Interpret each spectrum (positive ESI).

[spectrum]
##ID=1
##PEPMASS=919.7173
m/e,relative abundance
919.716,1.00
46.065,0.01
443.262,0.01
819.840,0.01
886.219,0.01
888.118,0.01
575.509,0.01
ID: The ion is C57H100KO6+. Another ion of the same compound would help confirm this.

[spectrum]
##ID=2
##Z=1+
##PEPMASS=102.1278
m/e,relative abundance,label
58.065,1.00,C3H8N+
102.128,0.42,precursor
74.097,0.36,C4H12N+
46.065,0.32,C2H8N+
72.081,0.14,C4H10N+
41.039,0.14,C3H5+
44.050,0.11,C2H6N+
72.937,0.07,
73.937,0.06,
57.070,0.06,C4H9+
73.952,0.04,
83.929,0.04,
57.934,0.03,
55.956,0.02,
42.034,0.02,
43.055,0.02,
43.042,0.02,
55.056,0.01,
ID: [M+H]+ of C6H15N, probably Triethylamine, CCN(CC)CC. Likely class: Organonitrogen compounds.
Possible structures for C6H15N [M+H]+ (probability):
  Triethylamine, CCN(CC)CC 0.80
  none of these 0.20

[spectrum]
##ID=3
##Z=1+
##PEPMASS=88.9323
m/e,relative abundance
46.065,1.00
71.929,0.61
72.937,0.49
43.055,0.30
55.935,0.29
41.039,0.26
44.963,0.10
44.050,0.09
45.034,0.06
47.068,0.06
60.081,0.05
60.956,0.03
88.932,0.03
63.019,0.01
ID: Likely iron adduct ion: FeHO2+.

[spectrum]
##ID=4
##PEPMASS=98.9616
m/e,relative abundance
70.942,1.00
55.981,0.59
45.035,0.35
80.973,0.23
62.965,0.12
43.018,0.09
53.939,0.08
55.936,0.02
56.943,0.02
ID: Reads as inorganic or metal-containing ion.

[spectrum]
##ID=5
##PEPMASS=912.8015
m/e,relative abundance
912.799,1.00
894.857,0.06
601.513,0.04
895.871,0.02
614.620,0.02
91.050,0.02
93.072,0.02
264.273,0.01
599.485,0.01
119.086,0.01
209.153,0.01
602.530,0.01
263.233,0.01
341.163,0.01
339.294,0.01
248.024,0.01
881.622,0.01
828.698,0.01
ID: Ion formula probably C58H106NO6+.

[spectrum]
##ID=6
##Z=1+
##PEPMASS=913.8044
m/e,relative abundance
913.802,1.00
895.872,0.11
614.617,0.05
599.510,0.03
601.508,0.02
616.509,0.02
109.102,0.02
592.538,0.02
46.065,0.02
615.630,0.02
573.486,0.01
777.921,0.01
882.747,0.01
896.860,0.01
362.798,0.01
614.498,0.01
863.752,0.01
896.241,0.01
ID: The ion is C58H106NO6+. What was isolated is the M+1 isotope of that ion.

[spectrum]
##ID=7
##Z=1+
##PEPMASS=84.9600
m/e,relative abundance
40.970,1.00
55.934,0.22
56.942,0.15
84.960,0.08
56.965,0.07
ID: Reads as inorganic or metal-containing ion.

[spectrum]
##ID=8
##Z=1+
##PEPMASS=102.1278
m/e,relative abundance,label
58.065,1.00,C3H8N+
74.097,0.41,C4H12N+
102.128,0.37,precursor
46.065,0.37,C2H8N+
72.081,0.08,C4H10N+
41.039,0.07,C3H5+
44.050,0.06,C2H6N+
57.069,0.06,C4H9+
56.935,0.03,
72.935,0.02,
43.055,0.02,
57.935,0.02,
71.952,0.02,
73.087,0.01,
73.934,0.01,
76.030,0.01,
69.945,0.01,
ID: [M+H]+ of C6H15N, probably Triethylamine, CCN(CC)CC. Likely class: Organonitrogen compounds.
Possible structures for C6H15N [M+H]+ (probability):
  Triethylamine, CCN(CC)CC 0.80
  none of these 0.20

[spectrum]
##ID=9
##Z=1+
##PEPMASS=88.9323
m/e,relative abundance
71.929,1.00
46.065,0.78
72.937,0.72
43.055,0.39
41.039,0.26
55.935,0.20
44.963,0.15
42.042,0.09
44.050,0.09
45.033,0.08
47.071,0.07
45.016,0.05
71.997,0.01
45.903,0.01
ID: Likely iron adduct ion: FeHO2+.

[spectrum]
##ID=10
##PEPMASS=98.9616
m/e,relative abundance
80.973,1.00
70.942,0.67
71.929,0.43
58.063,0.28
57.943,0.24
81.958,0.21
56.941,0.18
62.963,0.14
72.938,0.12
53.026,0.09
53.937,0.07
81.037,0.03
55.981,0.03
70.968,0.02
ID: Reads as inorganic or metal-containing ion.

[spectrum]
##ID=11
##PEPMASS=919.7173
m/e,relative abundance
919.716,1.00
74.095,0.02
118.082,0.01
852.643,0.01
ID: The ion is C57H100KO6+. Another ion of the same compound would help confirm this.

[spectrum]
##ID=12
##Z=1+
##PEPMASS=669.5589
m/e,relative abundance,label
669.558,1.00,precursor
301.214,0.16,C18H30NaO2+
369.349,0.01,
302.219,0.01,
595.890,0.01,
527.773,0.01,
119.084,0.01,
337.187,0.01,
633.350,0.01,
653.440,0.01,
ID: A weak lead: CE 18:3, C45H74O2, [M+Na]+.

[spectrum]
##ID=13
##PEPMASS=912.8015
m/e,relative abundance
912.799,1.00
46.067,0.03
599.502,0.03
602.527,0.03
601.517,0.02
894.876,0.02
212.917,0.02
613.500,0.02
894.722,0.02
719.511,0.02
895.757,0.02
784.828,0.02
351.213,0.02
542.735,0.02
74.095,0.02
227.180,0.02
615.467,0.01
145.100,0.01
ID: Ion formula probably C58H106NO6+.

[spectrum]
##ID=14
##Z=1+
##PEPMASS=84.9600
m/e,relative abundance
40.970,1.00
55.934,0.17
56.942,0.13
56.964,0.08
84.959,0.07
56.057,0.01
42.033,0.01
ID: Reads as inorganic or metal-containing ion.

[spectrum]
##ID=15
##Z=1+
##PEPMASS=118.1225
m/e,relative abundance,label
44.050,1.00,C2H6N+
72.081,0.55,C4H10N+
45.034,0.42,C2H5O+
100.112,0.32,C6H14N+
58.065,0.32,C3H8N+
59.073,0.25,
67.935,0.17,
72.934,0.14,
74.097,0.14,C4H12N+
118.123,0.11,precursor
46.066,0.10,C2H8N+
76.932,0.08,
71.928,0.06,
68.937,0.06,
57.058,0.05,
42.034,0.05,C2H4N+
89.937,0.04,
86.095,0.04,
ID: [M+H]+ of C6H15NO, probably N,N-Diethylethanolamine, CCN(CC)CCO. Likely class: Organonitrogen compounds.
Possible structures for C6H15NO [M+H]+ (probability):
  N,N-Diethylethanolamine, CCN(CC)CCO 0.77
  none of these 0.23

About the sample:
Sample origin: Homo sapiens
MS platform: 6545 Q-TOF LC/MS
Sample: dose: 40 uL injection
Project: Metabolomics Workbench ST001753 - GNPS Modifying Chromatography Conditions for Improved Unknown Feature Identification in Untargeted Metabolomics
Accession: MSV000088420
